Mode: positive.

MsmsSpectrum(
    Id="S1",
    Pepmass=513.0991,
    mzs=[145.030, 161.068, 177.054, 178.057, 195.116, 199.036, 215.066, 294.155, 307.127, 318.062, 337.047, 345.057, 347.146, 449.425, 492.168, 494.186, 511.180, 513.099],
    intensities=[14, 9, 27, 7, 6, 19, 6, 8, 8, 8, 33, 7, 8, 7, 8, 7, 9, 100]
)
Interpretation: Ion formula probably C23H22NaO12+. Estimated probability 0.60. RT 3.2 min.
Peak formulas, by exact mass: 513.099 = C23H22NaO12+ (precursor); 345.057 = C15H14NaO8+; 215.066 = C11H12NaO3+; 199.036 = C10H8NaO3+; 177.054 = C10H9O3+; 145.030 = C9H5O2+

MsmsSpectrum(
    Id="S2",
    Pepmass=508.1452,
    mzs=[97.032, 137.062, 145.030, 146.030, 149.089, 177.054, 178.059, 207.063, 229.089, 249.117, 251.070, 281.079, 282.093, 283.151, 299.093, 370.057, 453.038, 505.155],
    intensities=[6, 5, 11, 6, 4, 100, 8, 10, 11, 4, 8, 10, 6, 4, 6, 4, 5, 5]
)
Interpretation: Ion formula probably C23H26NO12+. Estimated probability 0.77. RT 3.2 min.
Peak formulas, by exact mass: 299.093 = C17H15O5+; 282.093 = C20H12NO+; 281.079 = C17H13O4+; 251.070 = C16H11O3+; 177.054 = C10H9O3+

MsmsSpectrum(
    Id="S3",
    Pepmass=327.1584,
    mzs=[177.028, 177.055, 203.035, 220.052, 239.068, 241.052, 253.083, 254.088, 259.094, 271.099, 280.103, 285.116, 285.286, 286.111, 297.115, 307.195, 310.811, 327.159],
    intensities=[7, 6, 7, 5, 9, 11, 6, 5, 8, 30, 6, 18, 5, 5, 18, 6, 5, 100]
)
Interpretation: Ion formula probably C20H23O4+. RT 3.2 min.

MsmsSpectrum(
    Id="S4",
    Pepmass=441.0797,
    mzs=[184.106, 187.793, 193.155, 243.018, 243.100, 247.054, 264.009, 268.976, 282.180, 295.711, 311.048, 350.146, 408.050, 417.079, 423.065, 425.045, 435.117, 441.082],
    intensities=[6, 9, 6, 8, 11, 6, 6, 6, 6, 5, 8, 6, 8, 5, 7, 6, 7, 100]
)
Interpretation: The ion is C20H18NaO10+. This ion alone may not settle the call. RT 3.3 min.

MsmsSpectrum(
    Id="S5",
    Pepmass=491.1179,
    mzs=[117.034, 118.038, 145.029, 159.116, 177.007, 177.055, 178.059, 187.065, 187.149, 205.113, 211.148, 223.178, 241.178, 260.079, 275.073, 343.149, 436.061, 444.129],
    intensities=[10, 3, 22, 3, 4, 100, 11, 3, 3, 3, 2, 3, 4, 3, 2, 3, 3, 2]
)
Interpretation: C23H23O12+; most likely C23H22O12 as [M+H]+. No structure assigned. Class: Cinnamic acids and derivatives. Estimated probability 0.84. RT 3.3 min.
Peak formulas, by exact mass: 177.055 = C10H9O3+; 145.029 = C9H5O2+; 117.034 = C8H5O+

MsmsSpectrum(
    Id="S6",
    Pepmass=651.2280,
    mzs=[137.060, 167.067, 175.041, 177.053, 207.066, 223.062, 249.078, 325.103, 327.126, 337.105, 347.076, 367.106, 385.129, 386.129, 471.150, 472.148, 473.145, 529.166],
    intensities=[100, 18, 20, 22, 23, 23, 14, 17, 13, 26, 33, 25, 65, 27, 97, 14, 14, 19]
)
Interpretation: Ion formula probably C31H39O15+. Estimated probability 0.60. RT 3.3 min.
Candidates for C31H38O15 [M+H]+, with the chance of each: COc1cc(C2Oc3c(OC)cc(C=CC(=O)OCC4OC(OC(C)(C)C(=O)O)C(O)C(O)C4O)cc3C2CO)cc(OC)c1O (in silico) 0.10; not listed 0.90
Peak formulas, by exact mass: 529.166 = C27H29O11+; 471.150 = C21H27O12+; 385.129 = C21H21O7+; 367.106 = C10H23O14+; 347.076 = C17H15O8+; 337.105 = C20H17O5+; 327.126 = C12H23O10+; 249.078 = C13H13O5+; 223.062 = C11H11O5+; 207.066 = C11H11O4+; 177.053 = C10H9O3+; 137.060 = C8H9O2+

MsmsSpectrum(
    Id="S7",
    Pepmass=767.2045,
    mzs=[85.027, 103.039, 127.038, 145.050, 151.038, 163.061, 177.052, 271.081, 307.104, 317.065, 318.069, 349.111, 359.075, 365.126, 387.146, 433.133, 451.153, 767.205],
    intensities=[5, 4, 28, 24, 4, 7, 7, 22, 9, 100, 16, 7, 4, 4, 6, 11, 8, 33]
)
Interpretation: C34H39O20+; most likely C34H38O20 as [M+H]+. No structure assigned. Estimated probability 0.84. RT 3.3 min.
Candidates for C34H38O20 [M+H]+, with the chance of each: COc1cc(-c2oc3cc(O)cc(O)c3c(=O)c2OC2OC(COC(=O)CC(C)(O)CC(=O)O)C(O)C(O)C2OC2OC(C)C(=O)C(O)C2O)ccc1O (in silico) 0.11; not listed 0.89
Peak formulas, by exact mass: 767.205 = C34H39O20+ (precursor); 433.133 = C18H25O12+; 359.075 = C18H15O8+; 349.111 = C14H21O10+; 317.065 = C16H13O7+; 307.104 = C12H19O9+; 271.081 = C12H15O7+; 163.061 = C6H11O5+; 151.038 = C8H7O3+; 145.050 = C6H9O4+; 127.038 = C6H7O3+; 85.027 = C4H5O2+

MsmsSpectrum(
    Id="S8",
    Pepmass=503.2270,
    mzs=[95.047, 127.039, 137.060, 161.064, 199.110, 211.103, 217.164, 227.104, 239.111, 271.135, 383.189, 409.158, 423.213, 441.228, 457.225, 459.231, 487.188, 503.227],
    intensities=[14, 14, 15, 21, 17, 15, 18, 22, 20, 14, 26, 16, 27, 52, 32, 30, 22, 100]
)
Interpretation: Ion formula probably C27H35O9+. A better scan would help confirm this. RT 3.4 min.

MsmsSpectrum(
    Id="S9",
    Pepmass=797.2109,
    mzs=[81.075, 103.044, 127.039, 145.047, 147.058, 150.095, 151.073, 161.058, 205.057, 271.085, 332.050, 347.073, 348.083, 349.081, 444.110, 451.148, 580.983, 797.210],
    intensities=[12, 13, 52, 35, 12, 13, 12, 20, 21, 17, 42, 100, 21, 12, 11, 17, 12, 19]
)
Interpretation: Ion formula probably C35H41O21+. A better scan would help confirm this. Estimated probability 0.74. RT 3.4 min.
Peak formulas, by exact mass: 797.210 = C35H41O21+ (precursor); 451.148 = C18H27O13+; 161.058 = C10H9O2+; 127.039 = C6H7O3+

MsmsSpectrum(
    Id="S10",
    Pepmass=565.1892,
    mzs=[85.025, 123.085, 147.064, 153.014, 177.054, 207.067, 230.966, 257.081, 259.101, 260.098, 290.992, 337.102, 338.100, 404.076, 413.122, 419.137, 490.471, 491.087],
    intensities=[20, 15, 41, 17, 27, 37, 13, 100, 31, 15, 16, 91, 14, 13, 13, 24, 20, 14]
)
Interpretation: C27H33O13+; most likely C27H32O13 as [M+H]+. No structure assigned. A better scan would help confirm this. Estimated probability 0.92. RT 3.4 min.
Candidates for C27H32O13 [M+H]+, with the chance of each: Pinocembrin 7-rhamnosylglucoside, CC1OC(OC2C(Oc3cc(O)c4c(c3)OC(c3ccccc3)CC4=O)OC(CO)C(O)C2O)C(O)C(O)C1O 0.10; CC1OC(OCC2OC(Oc3cc(O)c4c(c3)OC(c3ccccc3)CC4=O)C(O)C(O)C2O)C(O)C(O)C1O 0.07; not listed 0.83
Peak formulas, by exact mass: 419.137 = C21H23O9+; 413.122 = C22H21O8+; 259.101 = C8H19O9+; 257.081 = C15H13O4+; 207.067 = C11H11O4+; 177.054 = C10H9O3+; 147.064 = C6H11O4+

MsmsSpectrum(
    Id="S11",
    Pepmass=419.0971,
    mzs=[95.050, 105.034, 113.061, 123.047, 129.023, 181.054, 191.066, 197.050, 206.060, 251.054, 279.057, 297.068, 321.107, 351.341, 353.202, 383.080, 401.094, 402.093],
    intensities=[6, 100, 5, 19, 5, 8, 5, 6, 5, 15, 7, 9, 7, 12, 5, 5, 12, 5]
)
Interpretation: Ion formula probably C20H19O10+. A better scan would help confirm this. Estimated probability 0.79. RT 3.5 min.
Peak formulas, by exact mass: 251.054 = C12H11O6+; 105.034 = C7H5O+; 95.050 = C6H7O+

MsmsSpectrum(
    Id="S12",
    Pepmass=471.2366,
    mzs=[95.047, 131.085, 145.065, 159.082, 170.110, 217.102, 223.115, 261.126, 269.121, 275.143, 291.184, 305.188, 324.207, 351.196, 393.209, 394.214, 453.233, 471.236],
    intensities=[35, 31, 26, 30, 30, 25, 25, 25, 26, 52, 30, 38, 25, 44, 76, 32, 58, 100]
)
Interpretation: Ion formula probably C27H35O7+. Estimated probability 0.65. RT 3.5 min.
Peak formulas, by exact mass: 471.236 = C27H35O7+ (precursor); 393.209 = C25H29O4+; 351.196 = C23H27O3+; 305.188 = C22H25O+; 275.143 = C20H19O+; 261.126 = C19H17O+; 217.102 = C17H13+; 159.082 = C11H11O+; 145.065 = C10H9O+; 131.085 = C10H11+

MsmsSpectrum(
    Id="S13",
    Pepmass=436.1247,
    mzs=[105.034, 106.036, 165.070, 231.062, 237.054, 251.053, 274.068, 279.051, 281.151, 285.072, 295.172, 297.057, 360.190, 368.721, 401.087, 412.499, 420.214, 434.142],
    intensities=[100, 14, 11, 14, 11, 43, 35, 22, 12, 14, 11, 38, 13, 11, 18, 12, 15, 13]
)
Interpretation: C20H22NO10+; most likely C20H18O10 as [M+NH4]+. No structure assigned. Class: Organooxygen compounds. A better scan would help confirm this. Estimated probability 0.92. RT 3.5 min.
Candidates for C20H18O10 [M+NH4]+, with the chance of each: O=C(OC(C(=O)O)C(O)C(O)C(OC(=O)c1ccccc1)C(=O)O)c1ccccc1 (in silico) 0.12; O=C(OC(C(=O)O)C(O)C(OC(=O)c1ccccc1)C(O)C(=O)O)c1ccccc1 (in silico) 0.03; not listed 0.85
Peak formulas, by exact mass: 401.087 = C20H17O9+; 279.051 = C13H11O7+; 251.053 = C12H11O6+; 237.054 = C15H9O3+; 165.070 = C13H9+; 105.034 = C7H5O+

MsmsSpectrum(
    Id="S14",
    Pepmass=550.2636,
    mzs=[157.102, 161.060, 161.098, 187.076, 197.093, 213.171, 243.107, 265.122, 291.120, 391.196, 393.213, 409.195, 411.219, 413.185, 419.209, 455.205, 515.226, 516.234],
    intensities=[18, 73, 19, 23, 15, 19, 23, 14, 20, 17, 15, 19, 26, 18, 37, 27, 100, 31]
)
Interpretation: Ion formula probably C28H40NO10+. Estimated probability 0.56. RT 3.5 min.
Peak formulas, by exact mass: 515.226 = C28H35O9+; 455.205 = C26H31O7+; 393.213 = C18H33O9+; 391.196 = C18H31O9+; 291.120 = C16H19O5+; 265.122 = C18H17O2+; 243.107 = C8H19O8+; 187.076 = C12H11O2+; 161.060 = C10H9O2+; 157.102 = C12H13+

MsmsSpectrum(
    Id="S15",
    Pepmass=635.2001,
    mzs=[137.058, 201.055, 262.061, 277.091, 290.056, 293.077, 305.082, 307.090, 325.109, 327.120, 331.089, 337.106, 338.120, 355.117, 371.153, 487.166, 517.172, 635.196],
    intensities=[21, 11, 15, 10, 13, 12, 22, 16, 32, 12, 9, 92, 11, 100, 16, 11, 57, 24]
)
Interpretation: Ion formula probably C30H35O15+. Estimated probability 0.60. RT 3.5 min.
Peak formulas, by exact mass: 635.196 = C30H35O15+ (precursor); 517.172 = C26H29O11+; 371.153 = C14H27O11+; 355.117 = C20H19O6+; 337.106 = C20H17O5+; 331.089 = C10H19O12+; 327.120 = C19H19O5+; 325.109 = C19H17O5+; 305.082 = C19H13O4+; 277.091 = C11H17O8+; 201.055 = C12H9O3+

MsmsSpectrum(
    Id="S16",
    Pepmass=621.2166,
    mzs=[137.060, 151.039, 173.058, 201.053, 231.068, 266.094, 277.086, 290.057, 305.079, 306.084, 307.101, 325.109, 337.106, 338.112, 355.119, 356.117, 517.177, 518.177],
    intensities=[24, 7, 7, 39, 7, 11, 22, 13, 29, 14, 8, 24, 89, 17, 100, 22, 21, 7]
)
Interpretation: [M+H]+ of C30H36O14; a weak lead is COc1cc(C2Oc3c(OC)cc(C=CC(=O)OCC4OC(OC(C)(C)C(=O)O)C(O)C(O)C4O)cc3C2CO)ccc1O or something close to it. Estimated probability 0.55. RT 3.5 min.
Candidates for C30H36O14 [M+H]+, with the chance of each: COc1cc(C2Oc3c(OC)cc(C=CC(=O)OCC4OC(OC(C)(C)C(=O)O)C(O)C(O)C4O)cc3C2CO)ccc1O 0.55; not listed 0.45
Peak formulas, by exact mass: 355.119 = C20H19O6+; 337.106 = C20H17O5+; 325.109 = C19H17O5+; 307.101 = C12H19O9+; 305.079 = C19H13O4+; 277.086 = C18H13O3+; 201.053 = C12H9O3+; 173.058 = C11H9O2+; 151.039 = C8H7O3+; 137.060 = C8H9O2+

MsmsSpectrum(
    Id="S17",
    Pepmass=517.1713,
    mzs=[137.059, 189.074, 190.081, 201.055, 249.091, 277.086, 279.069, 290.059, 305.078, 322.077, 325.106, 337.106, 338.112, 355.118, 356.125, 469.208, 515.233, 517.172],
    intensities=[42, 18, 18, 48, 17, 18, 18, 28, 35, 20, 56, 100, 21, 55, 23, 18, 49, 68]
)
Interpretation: Ion formula probably C26H29O11+. Estimated probability 0.88. RT 3.5 min.
Peak formulas, by exact mass: 517.172 = C26H29O11+ (precursor); 355.118 = C20H19O6+; 337.106 = C20H17O5+; 325.106 = C19H17O5+; 305.078 = C19H13O4+; 279.069 = C10H15O9+; 277.086 = C18H13O3+; 249.091 = C17H13O2+; 201.055 = C12H9O3+; 189.074 = C8H13O5+; 137.059 = C8H9O2+

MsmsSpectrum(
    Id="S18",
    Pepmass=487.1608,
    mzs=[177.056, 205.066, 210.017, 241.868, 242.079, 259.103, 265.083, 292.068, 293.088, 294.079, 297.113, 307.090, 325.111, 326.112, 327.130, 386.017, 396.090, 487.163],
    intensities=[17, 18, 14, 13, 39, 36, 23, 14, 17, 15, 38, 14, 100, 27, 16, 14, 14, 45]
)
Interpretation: Ion formula probably C25H27O10+. A better scan would help confirm this. RT 3.5 min.

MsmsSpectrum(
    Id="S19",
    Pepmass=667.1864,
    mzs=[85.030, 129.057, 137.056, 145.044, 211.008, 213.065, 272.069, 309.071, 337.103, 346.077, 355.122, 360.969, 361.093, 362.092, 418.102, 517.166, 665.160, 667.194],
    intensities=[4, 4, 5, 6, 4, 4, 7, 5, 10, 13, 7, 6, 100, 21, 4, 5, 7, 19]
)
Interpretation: C30H35O17+; most likely C30H34O17 as [M+H]+. No structure assigned. Class: Flavonoids. Estimated probability 0.79. RT 3.6 min.
Candidates for C30H34O17 [M+H]+, with the chance of each: Sudachiin C, COc1cc(-c2cc(=O)c3c(O)c(OC)c(OC4OC(COC(=O)CC(C)(O)COC=O)C(O)C(O)C4O)c(OC)c3o2)ccc1O 0.10; Sudachiin B, COc1cc(-c2cc(=O)c3c(O)c(OC)c(O)c(OC)c3o2)ccc1OC1OC(COC(=O)CC(C)(O)COC=O)C(O)C(O)C1O 0.09; COc1cc(-c2cc(=O)c3c(O)c(OC)c(OC4OC(COC(=O)CC(C)(O)CC(=O)O)C(O)C(O)C4O)c(OC)c3o2)ccc1O 0.06; not listed 0.75
Peak formulas, by exact mass: 667.194 = C30H35O17+ (precursor); 517.166 = C26H29O11+; 361.093 = C18H17O8+; 355.122 = C13H23O11+

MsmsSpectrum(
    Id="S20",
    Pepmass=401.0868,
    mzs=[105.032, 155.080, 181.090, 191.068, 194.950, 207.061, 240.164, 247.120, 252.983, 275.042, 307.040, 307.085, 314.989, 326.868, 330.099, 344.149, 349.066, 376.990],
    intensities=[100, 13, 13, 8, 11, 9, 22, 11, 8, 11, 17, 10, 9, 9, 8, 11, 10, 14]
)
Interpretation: Ion formula probably C20H17O9+. This ion alone may not settle the call. Much of the strong signal is not assigned to this ion. RT 3.6 min.

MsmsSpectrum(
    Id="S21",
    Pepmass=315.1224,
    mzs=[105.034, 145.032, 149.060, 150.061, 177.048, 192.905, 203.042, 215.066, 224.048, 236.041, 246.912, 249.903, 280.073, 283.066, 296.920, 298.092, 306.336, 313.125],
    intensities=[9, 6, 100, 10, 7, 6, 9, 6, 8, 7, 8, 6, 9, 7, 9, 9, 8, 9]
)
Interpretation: [M+H]+ of C18H18O5; a weak lead is Diethylene glycol dibenzoate, O=C(OCCOCCOC(=O)c1ccccc1)c1ccccc1 or something close to it. Estimated probability 0.58. RT 3.6 min.
Candidates for C18H18O5 [M+H]+, with the chance of each: Diethylene glycol dibenzoate, O=C(OCCOCCOC(=O)c1ccccc1)c1ccccc1 0.43; not listed 0.57
Peak formulas, by exact mass: 149.060 = C9H9O2+; 105.034 = C7H5O+

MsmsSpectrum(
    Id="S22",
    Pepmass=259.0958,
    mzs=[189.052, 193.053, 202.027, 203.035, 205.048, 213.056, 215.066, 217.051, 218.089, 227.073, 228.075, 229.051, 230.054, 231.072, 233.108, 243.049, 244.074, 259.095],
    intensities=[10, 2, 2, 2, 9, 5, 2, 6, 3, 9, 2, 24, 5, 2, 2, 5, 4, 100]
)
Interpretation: The ion is C15H15O4+. A better scan would help confirm this. RT 3.7 min.

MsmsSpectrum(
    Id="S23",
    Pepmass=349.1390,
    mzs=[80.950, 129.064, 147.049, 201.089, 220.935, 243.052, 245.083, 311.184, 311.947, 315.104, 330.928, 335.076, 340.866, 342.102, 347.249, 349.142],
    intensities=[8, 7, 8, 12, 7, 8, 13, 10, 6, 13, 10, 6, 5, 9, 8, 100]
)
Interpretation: Ion formula probably C20H22NaO4+. This ion alone may not settle the call. RT 3.8 min.

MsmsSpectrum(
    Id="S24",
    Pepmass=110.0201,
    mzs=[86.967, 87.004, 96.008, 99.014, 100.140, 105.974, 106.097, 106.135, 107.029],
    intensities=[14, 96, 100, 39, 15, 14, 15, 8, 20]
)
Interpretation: Likely magnesium adduct ion: MgC2H7O2Na+. A better scan would help confirm this. Estimated probability 0.80. RT 3.9 min.

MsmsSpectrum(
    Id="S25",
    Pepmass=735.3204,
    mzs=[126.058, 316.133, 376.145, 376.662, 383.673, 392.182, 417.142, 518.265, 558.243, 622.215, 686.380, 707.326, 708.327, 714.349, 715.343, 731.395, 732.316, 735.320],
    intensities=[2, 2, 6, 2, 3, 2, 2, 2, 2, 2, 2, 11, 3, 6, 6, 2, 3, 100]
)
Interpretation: [M+Na]+ of C37H44N8O7; a weak lead is Citrusin II, CC1NC(=O)C2CCCN2C(=O)CNC(=O)CNC(=O)C(Cc2c[nH]c3ccccc23)NC(=O)C(Cc2ccccc2)NC(=O)C2CCCN2C1=O or something close to it. A better scan would help confirm this. Estimated probability 0.51. RT 3.9 min.
Peak formulas, by exact mass: 735.320 = C37H44N8NaO7+ (precursor); 707.326 = C36H44N8NaO6+

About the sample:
Organism: Citrus sinensis
MS platform: maXis 4G
Study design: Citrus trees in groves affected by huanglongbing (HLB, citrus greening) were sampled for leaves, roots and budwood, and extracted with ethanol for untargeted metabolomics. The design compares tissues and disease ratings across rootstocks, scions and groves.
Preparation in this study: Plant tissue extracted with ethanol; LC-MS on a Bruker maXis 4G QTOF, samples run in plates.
Genotype: rootstock: Swingle
Material: Budwood
Strain: Hamlin
Health: Sick
Hlb disease rating: 3.5
Data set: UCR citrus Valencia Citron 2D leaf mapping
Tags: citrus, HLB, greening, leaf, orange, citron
